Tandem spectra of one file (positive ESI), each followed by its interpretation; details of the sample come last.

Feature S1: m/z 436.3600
Dominant: 73.0287 [C3H5O2+]	89.0598	133.0860	195.1228 [C8H19O5+]. Major: 57.0704 [C4H9+]	71.0858 [C5H11+]	85.1013 [C6H13+]	391.3418 [C22H47O5+]. Minor: 107.0704 [C4H11O3+]	151.0967 [C6H15O4+]	177.1119	223.1179 [C9H19O6+]	392.3449. Trace: 83.0857 [C6H11+]	95.0855 [C7H11+]	97.1012 [C7H13+]	196.1267	205.1072 [C9H17O5+].
Result: C23H50NO6+; most likely C23H46O6 as [M+NH4]+. No structure assigned. Class: Carboxylic acids and derivatives. Observed at 5.4 min.
Ranked candidates for C23H46O6 [M+NH4]+: CCCCCCCCCCCCCCOCCOCCOCCOCCOC=O (in silico) 0.21; something else 0.79

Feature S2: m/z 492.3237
Dominant: 307.1088 [C16H20O4P+]	363.1722 [C20H28O4P+]. Major: 251.0466 [C12H12O4P+]	364.1756	419.2347 [C24H36O4P+]. Minor: 57.0704 [C4H9+]	252.0500	308.1122	420.2381	475.2970 [C28H44O4P+]. Trace: 476.3007.
Result: [M+NH4]+ of C28H43O4P; best candidate, uncertain: bis(2,4-ditert-butylphenyl) hydrogen phosphate, CC(C)(C)c1ccc(OP(=O)(O)Oc2ccc(C(C)(C)C)cc2C(C)(C)C)c(C(C)(C)C)c1. Class: Organic phosphoric acids and derivatives. Observed at 5.4 min.
Ranked candidates for C28H43O4P [M+NH4]+: bis(2,4-ditert-butylphenyl) hydrogen phosphate, CC(C)(C)c1ccc(OP(=O)(O)Oc2ccc(C(C)(C)C)cc2C(C)(C)C)c(C(C)(C)C)c1 0.64; bis(2,6-ditert-butylphenyl) hydrogen phosphate, CC(C)(C)c1cccc(C(C)(C)C)c1OP(=O)(O)Oc1c(C(C)(C)C)cccc1C(C)(C)C 0.04; bis(3,5-ditert-butylphenyl) hydrogen phosphate, CC(C)(C)c1cc(OP(=O)(O)Oc2cc(C(C)(C)C)cc(C(C)(C)C)c2)cc(C(C)(C)C)c1 0.03; something else 0.29

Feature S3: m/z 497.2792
Dominant: 497.2790 [C28H43NaO4P+ precursor]. Minor: 57.0340 [C3H5O+]	57.0704 [C4H9+]	59.0496 [C3H7O+]	71.0858 [C5H11+]	87.0442	89.0600	97.0648 [C6H9O+]	133.0856	441.2168 [C24H35NaO4P+]. Trace: 73.0287	81.0700 [C6H9+]	85.1013 [C6H13+]	90.9767	95.0852 [C7H11+]	117.0906	341.3038	442.2241 [C24H36NaO4P+•].
Result: C28H43NaO4P+; most likely C28H43O4P as [M+Na]+. No structure assigned. Class: Organic phosphoric acids and derivatives. This ion alone may not settle the call. Observed at 5.4 min.

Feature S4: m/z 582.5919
Dominant: 282.2781 [C18H36NO+]. Major: 281.2947 [C18H37N2+]	299.3052 [C18H39N2O+]. Minor: 57.0704 [C4H9+]	71.0859 [C5H11+]	73.0288 [C3H5O2+]	89.0598	133.0860	283.2822	537.5360 [C34H69N2O2+]	538.5385. Trace: 59.0497	85.1013	87.0439	300.3094.
Result: C36H76N3O2+; most likely C36H72N2O2 as [M+NH4]+. No structure assigned. Observed at 5.5 min.
Ranked candidates for C36H72N2O2 [M+NH4]+: N-[2-(hexadecanoylamino)ethyl]octadecanamide, CCCCCCCCCCCCCCCCCC(=O)NCCNC(=O)CCCCCCCCCCCCCCC 0.62; something else 0.38

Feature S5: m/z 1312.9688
Dominant: 59.0496 [C3H7O+]. Major: 117.0910 [C6H13O2+]. Minor: 57.0340 [C3H5O+]	97.0649 [C6H9O+]	99.0806 [C6H11O+]	115.0753 [C6H11O2+]	175.1325 [C9H19O3+]. Trace: 87.0440	157.1221	233.1762	447.3462.
Result: Best ion formula, uncertain: C66H138NO23+. Observed at 5.5 min.
Ranked candidates for C66H134O23 [M+NH4]+: CC(O)COC(C)COC(C)COC(C)COC(C)COC(C)COC(C)COC(C)COC(C)COC(C)COC(C)COC(C)COC(C)COC(C)COC(C)COC(C)COC(C)COC(C)COC(C)COC(C)COC(C)COC(C)CO 0.18; something else 0.82

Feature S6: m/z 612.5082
Dominant: 89.0598	133.0860. Major: 57.0704 [C4H9+]	71.0859 [C5H11+]	87.0442 [C4H7O2+]	425.3417. Minor: 59.0496 [C3H7O+]	73.0651 [C4H9O+]	83.0859 [C6H11+]	85.1013 [C6H13+]	97.1011 [C7H13+]	117.0912 [C6H13O2+]	177.1121. Trace: 57.0339	73.0289 [C3H5O2+]	81.0703	95.0853	101.0598 [C5H9O2+].
Result: C32H70NO9+; most likely C32H66O9 as [M+NH4]+. No structure assigned. Observed at 5.5 min.
Ranked candidates for C32H66O9 [M+NH4]+: CCCCCCCCCCCCCCCCOCCOCCOCCOCCOCCOCCOCCOCCO 0.47; something else 0.53

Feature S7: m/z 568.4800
Dominant: 57.0340 [C3H5O+]	59.0496 [C3H7O+]	89.0598	133.0860. Major: 57.0704 [C4H9+]	71.0859 [C5H11+]	85.1013 [C6H13+]	117.0912 [C6H13O2+]	157.1223 [C9H17O2+]	282.2771. Minor: 73.0652 [C4H9O+]	87.0442 [C4H7O2+]	97.1012 [C7H13+]	99.0803 [C6H11O+]	115.0754 [C6H11O2+]	175.1336 [C9H19O3+]	177.1124	327.2032 [C14H31O8+].
Result: C30H66NO8+; most likely C30H62O8 as [M+NH4]+. No structure assigned. Observed at 5.5 min.

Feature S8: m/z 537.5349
Dominant: 282.2782 [C18H36NO+]. Major: 281.2947 [C18H37N2+]	299.3050 [C18H39N2O+]. Minor: 283.2820	497.2790	537.5353 [C34H69N2O2+ precursor]. Trace: 300.3081.
Result: [M+H]+ of C34H68N2O2; a weak lead is N-[2-(hexadecanoylamino)ethyl]hexadecanamide, CCCCCCCCCCCCCCCC(=O)NCCNC(=O)CCCCCCCCCCCCCCC or something close to it. Class: Fatty Acyls. Observed at 5.5 min.
Ranked candidates for C34H68N2O2 [M+H]+: N-[2-(hexadecanoylamino)ethyl]hexadecanamide, CCCCCCCCCCCCCCCC(=O)NCCNC(=O)CCCCCCCCCCCCCCC 0.68; something else 0.32

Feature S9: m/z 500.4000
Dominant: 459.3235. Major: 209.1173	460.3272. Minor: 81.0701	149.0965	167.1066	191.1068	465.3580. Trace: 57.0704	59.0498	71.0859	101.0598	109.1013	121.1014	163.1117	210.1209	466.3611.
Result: Small ions: 149.0965 C10H13O+, 81.0701 C6H9+. No formula scored well. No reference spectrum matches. Observed at 5.5 min.

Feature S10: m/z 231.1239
Dominant: 231.1238 [C12H15N4O+ precursor]. Major: 83.0605 [C4H7N2+]	148.0868 [C8H10N3+]	150.0663 [C7H8N3O+]. Minor: 107.0604 [C6H7N2+]	121.9730	130.0248	149.0714 [C8H9N2O+]	165.9626	173.0308	189.1141 [C10H13N4+]	190.0965 [C10H12N3O+]. Trace: 82.0652 [C5H8N+]	87.9769	104.0083	119.9570	167.9620	184.8888.
Result: C12H15N4O+; most likely C12H14N4O as [M+H]+. No structure assigned. A better scan would help confirm this. Observed at 5.6 min.

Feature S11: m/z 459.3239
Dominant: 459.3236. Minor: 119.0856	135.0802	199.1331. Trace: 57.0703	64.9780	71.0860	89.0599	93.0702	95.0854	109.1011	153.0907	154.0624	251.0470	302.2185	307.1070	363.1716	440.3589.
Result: Small ions: 119.0856 C9H11+, 109.1011 C8H13+, 95.0854 C7H11+, 93.0702 C7H9+, 89.0599 C4H9O2+, 71.0860 C5H11+, 57.0703 C4H9+. Tentative formulas, best first: C25H48O5P+ (score 0.23, explains 77%). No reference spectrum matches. Observed at 5.6 min.

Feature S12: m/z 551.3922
Dominant: 551.3920 [C30H56NaO7+ precursor]. Minor: 71.0859 [C5H11+]. Trace: 57.0340 [C3H5O+]	57.0704 [C4H9+]	59.0497 [C3H7O+]	81.0702 [C6H9+]	85.1014 [C6H13+]	89.0599	117.0908 [C6H13O2+]	133.0857	211.0945 [C9H16NaO4+]	228.0464	257.1849	283.2856	295.9953	347.1761	520.3078	530.7759.
Result: Best ion formula, uncertain: C30H56NaO7+. Observed at 5.6 min.

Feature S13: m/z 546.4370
Dominant: 227.1281 [C12H19O4+]. Major: 57.0704 [C4H9+]	97.1013 [C7H13+]	125.0962 [C8H13O+]	189.1122 [C9H17O4+]	245.1382 [C12H21O5+]	341.3058 [C21H41O3+]	511.3996 [C30H55O6+]. Minor: 55.0549 [C4H7+]	71.0859 [C5H11+]	81.0701 [C6H9+]	83.0858 [C6H11+]	85.1013 [C6H13+]	89.0600	95.0855 [C7H11+]	109.1015 [C8H13+]	228.1315	512.4012.
Result: C30H60NO7+; most likely C30H56O7 as [M+NH4]+. No structure assigned. Class: Glycerolipids. Observed at 5.6 min.

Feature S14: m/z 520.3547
Dominant: 59.0496 [C3H7O+]	307.1091 [C16H20O4P+]	363.1725 [C20H28O4P+]. Major: 251.0468 [C12H12O4P+]	364.1756	419.2345 [C24H36O4P+]	475.2985 [C28H44O4P+]. Minor: 57.0704 [C4H9+]	87.0442	89.0600	117.0912	173.1531	308.1127	420.2388	476.2997	492.4046	520.3555 [C30H51NO4P+ precursor]. Trace: 252.0506.
Result: [M+NH4]+ of C30H47O4P; best candidate, uncertain: bis(2,4-ditert-butylphenyl) ethyl phosphate, CCOP(=O)(Oc1ccc(C(C)(C)C)cc1C(C)(C)C)Oc1ccc(C(C)(C)C)cc1C(C)(C)C. Observed at 5.6 min.
Ranked candidates for C30H47O4P [M+NH4]+: bis(2,4-ditert-butylphenyl) ethyl phosphate, CCOP(=O)(Oc1ccc(C(C)(C)C)cc1C(C)(C)C)Oc1ccc(C(C)(C)C)cc1C(C)(C)C 0.52; something else 0.48

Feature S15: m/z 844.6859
Dominant: 60.0449 [C2H6NO+]	262.2530 [C18H32N+]	280.2643 [C18H34NO+]. Major: 57.0704 [C4H9+]	71.0860 [C5H11+]	95.0856 [C7H11+]	664.6253 [C42H82NO4+]. Minor: 67.0547 [C5H7+]	69.0703 [C5H9+]	81.0702 [C6H9+]	85.1013 [C6H13+]	89.0598	107.0860 [C8H11+]	109.1009 [C8H13+]	133.1012 [C10H13+]	263.2340	298.2741 [C18H36NO2+]	665.6234 [C46H81O2+].
Result: Tentatively the lipid HexCer 42:1;O4 (C48H93NO10, [M+H]+). Observed at 5.7 min.

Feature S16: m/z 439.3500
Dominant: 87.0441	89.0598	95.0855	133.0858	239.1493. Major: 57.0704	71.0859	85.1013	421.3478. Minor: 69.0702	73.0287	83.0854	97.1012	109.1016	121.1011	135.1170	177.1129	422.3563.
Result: Small ions: 135.1170 C10H15+, 121.1011 C9H13+, 109.1016 C8H13+, 97.1012 C7H13+, 95.0855 C7H11+, 89.0598 C4H9O2+, 87.0441 C4H7O2+, 85.1013 C6H13+, 83.0854 C6H11+, 73.0287 C3H5O2+, 71.0859 C5H11+, 69.0702 C5H9+, 57.0704 C4H9+. No formula scored well. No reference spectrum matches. Observed at 5.7 min.

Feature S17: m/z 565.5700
Dominant: 282.2781 [C18H36NO+]	310.3095 [C20H40NO+]. Major: 71.0859 [C5H11+]	264.2680 [C18H34N+]	281.2941 [C18H37N2+]	283.2816	299.3047 [C18H39N2O+]	309.3258 [C20H41N2+]	327.3370 [C20H43N2O+]. Minor: 57.0704 [C4H9+]	85.1012 [C6H13+]	89.0600	311.3146	565.5647 [C36H73N2O2+ precursor]. Trace: 59.0496 [C3H7O+]	87.0443	133.0858	300.3108.
Result: [M+H]+ of C36H72N2O2; probably N-[2-(hexadecanoylamino)ethyl]octadecanamide, CCCCCCCCCCCCCCCCCC(=O)NCCNC(=O)CCCCCCCCCCCCCCC or a near isomer. Observed at 5.7 min.
Ranked candidates for C36H72N2O2 [M+H]+: N-[2-(hexadecanoylamino)ethyl]octadecanamide, CCCCCCCCCCCCCCCCCC(=O)NCCNC(=O)CCCCCCCCCCCCCCC 0.71; something else 0.29

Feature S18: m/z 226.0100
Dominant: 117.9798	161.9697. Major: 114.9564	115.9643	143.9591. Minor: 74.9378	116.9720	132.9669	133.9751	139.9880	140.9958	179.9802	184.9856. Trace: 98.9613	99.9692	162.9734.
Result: Likely inorganic or metal-containing ion. Observed at 5.8 min.

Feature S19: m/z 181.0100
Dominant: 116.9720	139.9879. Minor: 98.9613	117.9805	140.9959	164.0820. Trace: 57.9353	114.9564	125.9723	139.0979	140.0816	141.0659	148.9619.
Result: Likely inorganic or metal-containing ion. A better scan would help confirm this. Observed at 5.8 min.

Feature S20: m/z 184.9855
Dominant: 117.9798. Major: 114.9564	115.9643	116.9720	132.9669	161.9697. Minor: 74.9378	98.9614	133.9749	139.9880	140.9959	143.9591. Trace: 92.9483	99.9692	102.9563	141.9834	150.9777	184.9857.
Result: Likely inorganic or metal-containing ion. Observed at 5.8 min.

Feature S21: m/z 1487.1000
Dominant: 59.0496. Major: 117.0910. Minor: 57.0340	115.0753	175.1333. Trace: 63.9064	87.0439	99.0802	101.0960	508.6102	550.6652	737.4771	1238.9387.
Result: Small ions: 59.0496 C3H7O+, 57.0340 C3H5O+. No formula scored well. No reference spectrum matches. Observed at 5.8 min.

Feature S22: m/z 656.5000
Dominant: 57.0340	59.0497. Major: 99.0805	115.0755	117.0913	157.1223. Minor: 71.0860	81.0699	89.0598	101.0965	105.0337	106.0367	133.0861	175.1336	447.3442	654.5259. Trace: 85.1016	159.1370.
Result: Small ions: 117.0913 C6H13O2+, 101.0965 C6H13O+, 89.0598 C4H9O2+, 81.0699 C6H9+, 71.0860 C5H11+, 59.0497 C3H7O+, 57.0340 C3H5O+. No formula scored well. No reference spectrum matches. Observed at 5.8 min.

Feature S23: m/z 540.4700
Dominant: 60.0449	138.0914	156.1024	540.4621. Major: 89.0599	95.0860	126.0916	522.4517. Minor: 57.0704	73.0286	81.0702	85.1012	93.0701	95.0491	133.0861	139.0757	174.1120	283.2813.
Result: Small ions: 156.1024 C8H14NO2+, 126.0916 C7H12NO+, 95.0860 C7H11+, 93.0701 C7H9+, 89.0599 C4H9O2+, 85.1012 C6H13+, 81.0702 C6H9+, 73.0286 C3H5O2+, 60.0449 C2H6NO+, 57.0704 C4H9+. No formula scored well. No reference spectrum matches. Observed at 5.9 min.

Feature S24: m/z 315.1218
Dominant: 149.0599 [C9H9O2+ from *CCOC(=O)c1ccccc1]. Minor: 105.0335 [C7H5O+ benzoyl]	150.0631. Trace: 251.8664.
Result: [M+H]+ of C18H18O5, probably Diethylene glycol dibenzoate, O=C(OCCOCCOC(=O)c1ccccc1)c1ccccc1. Observed at 5.9 min.
Ranked candidates for C18H18O5 [M+H]+: Diethylene glycol dibenzoate, O=C(OCCOCCOC(=O)c1ccccc1)c1ccccc1 0.84; something else 0.16

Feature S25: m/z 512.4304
Dominant: 99.0441 [C5H7O2+]	175.1119 [C12H15O+]	193.1225 [C12H17O2+]	211.1331 [C12H19O3+]. Major: 85.0649 [C5H9O+]	101.0599 [C5H9O2+]	113.0597 [C6H9O2+]	133.1012 [C10H13+]. Minor: 55.0547 [C4H7+]	83.0858 [C6H11+]	105.0701 [C8H9+]	129.0544 [C6H9O3+]	147.1169 [C11H15+]	151.1120 [C10H15O+]	157.1012 [C12H13+]	165.1275 [C11H17O+]	194.1256	212.1363.
Result: C30H58NO5+; most likely C30H54O5 as [M+NH4]+. No structure assigned. Observed at 5.9 min.

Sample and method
Sample origin: Homo sapiens
Mass spectrometer: Q Exactive
Extract: ethanol-water (9:1)
Material: arm skin swab
Method: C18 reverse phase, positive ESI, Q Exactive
Time: day 3
